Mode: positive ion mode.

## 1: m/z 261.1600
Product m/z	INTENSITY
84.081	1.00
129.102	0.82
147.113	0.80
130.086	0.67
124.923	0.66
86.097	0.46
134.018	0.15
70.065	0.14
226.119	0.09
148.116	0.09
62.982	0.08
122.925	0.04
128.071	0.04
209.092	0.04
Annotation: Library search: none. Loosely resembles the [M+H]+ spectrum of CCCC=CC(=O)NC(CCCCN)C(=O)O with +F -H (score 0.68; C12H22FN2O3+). Candidate ion formulas, none certain: C15H21N2O2+, score 0.83. If C15H21N2O2+: main product ions: 147.113 C6H15N2O2+, 130.086 C6H12NO2+, 129.102 C6H13N2O+, 128.071 C6H10NO2+, 86.097 C5H12N+, 84.081 C5H10N+, 70.065 C4H8N+. Retention time: 15 s.

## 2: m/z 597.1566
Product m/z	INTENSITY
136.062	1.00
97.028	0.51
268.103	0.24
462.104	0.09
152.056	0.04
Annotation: [M+H]+ of C20H25N10O10P; a weak lead is Nc1ncnc2c1ncn2C1OC(COP(=O)(O)OC2C(CO)OC(n3cnc4c(N)ncnc43)C2O)C(O)C1O or something close to it. Likely class: Purine nucleotides. Estimated probability 0.52. Retention time: 25 s.
Structure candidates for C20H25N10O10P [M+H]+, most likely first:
- Nc1ncnc2c1ncn2C1OC(COP(=O)(O)OC2C(CO)OC(n3cnc4c(N)ncnc43)C2O)C(O)C1O (0.32)
- Nc1ncnc2c1ncn2C1OC(COP(=O)(O)OC2C(O)C(CO)OC2n2cnc3c(N)ncnc32)C(O)C1O (0.10)
- Nc1ncnc2c1ncn2C1OC(COP(=O)(O)OCC2OC(n3cnc4c(N)ncnc43)C(O)C2O)C(O)C1O (0.04)
- COC1OC(n2cnc3c(N)ncnc32)C(O)C1OP(=O)(O)OCC1OC(n2cnc3c(N)ncnc32)C(O)C1O (0.04)
- other (0.50)
Fragment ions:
- 97.028 = C5H5O2+
- 136.062 = C5H6N5+
- 152.056 = C5H6N5O+

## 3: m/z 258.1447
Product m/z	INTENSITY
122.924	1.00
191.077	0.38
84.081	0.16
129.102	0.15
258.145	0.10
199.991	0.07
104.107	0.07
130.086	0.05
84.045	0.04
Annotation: Ion formula C11H20N3O4+; adduct and structure open. A better scan would help confirm this. Some main peaks are unassigned, so the spectrum may be mixed. Retention time: 14 s.

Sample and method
Species: Rattus
Instrument: Q Exactive
Preparation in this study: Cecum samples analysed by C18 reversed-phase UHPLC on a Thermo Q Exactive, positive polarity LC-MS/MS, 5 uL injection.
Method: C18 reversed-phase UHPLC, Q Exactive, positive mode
Material: cecum
Project: SEED - Rat Cecum
MassIVE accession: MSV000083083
